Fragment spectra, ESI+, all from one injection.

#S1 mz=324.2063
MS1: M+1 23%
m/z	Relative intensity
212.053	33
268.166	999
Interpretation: Best ion formula, uncertain: C20H26N3O+. A better scan would help confirm this. Much of the strong signal is not assigned to this ion. tR 9.3 min. Collision energy 35.

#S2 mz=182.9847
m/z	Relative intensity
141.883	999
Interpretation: Reads as inorganic or metal-containing ion. (p = 0.65). tR 10.1 min. Collision energy 35.

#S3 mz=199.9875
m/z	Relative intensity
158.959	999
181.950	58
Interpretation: Reads as inorganic or metal-containing ion. (p = 0.65) The spectrum may be mixed. tR 11.1 min. Collision energy 35.

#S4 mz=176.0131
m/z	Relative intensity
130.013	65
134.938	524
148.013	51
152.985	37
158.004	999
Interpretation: Reads as inorganic or metal-containing ion. A better scan would help confirm this. (p = 0.78) The spectrum may be mixed. tR 11.2 min. Collision energy 35.

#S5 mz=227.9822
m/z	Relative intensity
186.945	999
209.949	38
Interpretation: Reads as inorganic or metal-containing ion. A better scan would help confirm this. (p = 0.78) The spectrum may be mixed. tR 9.0 min. Collision energy 35.

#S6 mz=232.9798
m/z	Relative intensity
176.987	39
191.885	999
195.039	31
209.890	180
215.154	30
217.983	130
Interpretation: Reads as inorganic or metal-containing ion. A better scan would help confirm this. (p = 0.78). tR 9.0 min. Collision energy 35.

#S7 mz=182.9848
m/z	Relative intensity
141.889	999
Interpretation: Reads as inorganic or metal-containing ion. (p = 0.80) The spectrum may be mixed. tR 9.6 min. Collision energy 35.

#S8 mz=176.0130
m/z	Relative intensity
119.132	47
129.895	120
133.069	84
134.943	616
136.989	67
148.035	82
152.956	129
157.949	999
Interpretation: Reads as inorganic or metal-containing ion. (p = 0.65) The spectrum may be mixed. tR 10.8 min. Collision energy 35.

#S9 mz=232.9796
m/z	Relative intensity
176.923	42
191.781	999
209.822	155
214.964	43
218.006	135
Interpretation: Reads as inorganic or metal-containing ion. A better scan would help confirm this. (p = 0.78). tR 11.1 min. Collision energy 35.

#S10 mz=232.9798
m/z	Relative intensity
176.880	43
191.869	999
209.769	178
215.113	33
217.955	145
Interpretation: Reads as inorganic or metal-containing ion. A better scan would help confirm this. (p = 0.78). tR 9.7 min. Collision energy 35.

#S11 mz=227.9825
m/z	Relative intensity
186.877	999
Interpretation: Reads as inorganic or metal-containing ion. A better scan would help confirm this. (p = 0.78). tR 9.4 min. Collision energy 35.

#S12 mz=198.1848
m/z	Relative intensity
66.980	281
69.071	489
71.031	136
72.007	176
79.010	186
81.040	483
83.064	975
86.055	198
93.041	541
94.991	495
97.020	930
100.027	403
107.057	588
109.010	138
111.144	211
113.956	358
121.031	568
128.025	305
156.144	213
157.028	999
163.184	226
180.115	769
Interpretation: Best ion formula, uncertain: C12H24NO+. Much of the strong signal is not assigned to this ion. The spectrum may be mixed. tR 9.1 min. Collision energy 35.

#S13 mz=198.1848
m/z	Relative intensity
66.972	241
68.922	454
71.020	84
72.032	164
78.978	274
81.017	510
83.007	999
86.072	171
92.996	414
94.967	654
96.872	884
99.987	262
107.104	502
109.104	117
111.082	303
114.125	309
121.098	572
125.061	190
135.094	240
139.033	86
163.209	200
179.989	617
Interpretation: Formula: undetermined. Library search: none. tR 9.6 min. Collision energy 35.

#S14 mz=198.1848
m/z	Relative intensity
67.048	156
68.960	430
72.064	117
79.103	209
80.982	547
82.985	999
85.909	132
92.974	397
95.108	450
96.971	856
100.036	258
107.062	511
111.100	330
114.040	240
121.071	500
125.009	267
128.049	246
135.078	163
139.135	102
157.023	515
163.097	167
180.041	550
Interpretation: Formula: undetermined. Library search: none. tR 10.8 min. Collision energy 35.

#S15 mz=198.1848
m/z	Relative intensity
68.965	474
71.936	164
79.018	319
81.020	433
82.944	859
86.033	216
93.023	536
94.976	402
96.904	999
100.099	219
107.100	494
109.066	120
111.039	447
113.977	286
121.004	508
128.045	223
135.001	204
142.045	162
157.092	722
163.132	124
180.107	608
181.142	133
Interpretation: Best ion formula, uncertain: C12H24NO+. Much of the strong signal is not assigned to this ion. The spectrum may be mixed. tR 9.9 min. Collision energy 35.

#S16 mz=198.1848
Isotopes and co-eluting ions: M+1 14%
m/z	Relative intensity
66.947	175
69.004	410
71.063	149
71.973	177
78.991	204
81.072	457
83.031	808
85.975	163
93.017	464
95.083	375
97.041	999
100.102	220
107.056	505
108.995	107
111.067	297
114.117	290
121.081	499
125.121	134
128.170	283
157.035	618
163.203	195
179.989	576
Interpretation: Best ion formula, uncertain: C12H24NO+. A better scan would help confirm this. Much of the strong signal is not assigned to this ion. tR 10.3 min. Collision energy 35.

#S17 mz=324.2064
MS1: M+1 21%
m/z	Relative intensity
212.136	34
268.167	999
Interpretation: Best ion formula, uncertain: C20H26N3O+. A better scan would help confirm this. tR 9.4 min. Collision energy 35.

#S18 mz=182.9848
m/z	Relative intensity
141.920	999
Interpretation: Reads as inorganic or metal-containing ion. A better scan would help confirm this. (p = 0.78). tR 10.5 min. Collision energy 35.

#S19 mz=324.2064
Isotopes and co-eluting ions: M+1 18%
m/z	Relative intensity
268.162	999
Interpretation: Best ion formula, uncertain: C20H26N3O+. A better scan would help confirm this. Much of the strong signal is not assigned to this ion. tR 9.4 min. Collision energy 35.

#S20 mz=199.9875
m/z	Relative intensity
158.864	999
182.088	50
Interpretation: Reads as inorganic or metal-containing ion. A better scan would help confirm this. (p = 0.78) The spectrum may be mixed. tR 9.4 min. Collision energy 35.

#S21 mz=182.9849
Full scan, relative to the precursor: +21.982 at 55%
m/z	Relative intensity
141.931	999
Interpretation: Reads as inorganic or metal-containing ion. (p = 0.80). tR 10.5 min. Collision energy 35.

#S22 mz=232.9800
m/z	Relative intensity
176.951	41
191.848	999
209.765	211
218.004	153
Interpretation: Reads as inorganic or metal-containing ion. A better scan would help confirm this. (p = 0.78) The spectrum may be mixed. tR 10.5 min. Collision energy 35.

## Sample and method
Instrument: LTQ-FT (Thermo Fisher Scientific)
Sample metadata: blank or medium control
Study: LC-MS analysis of parsley
Repository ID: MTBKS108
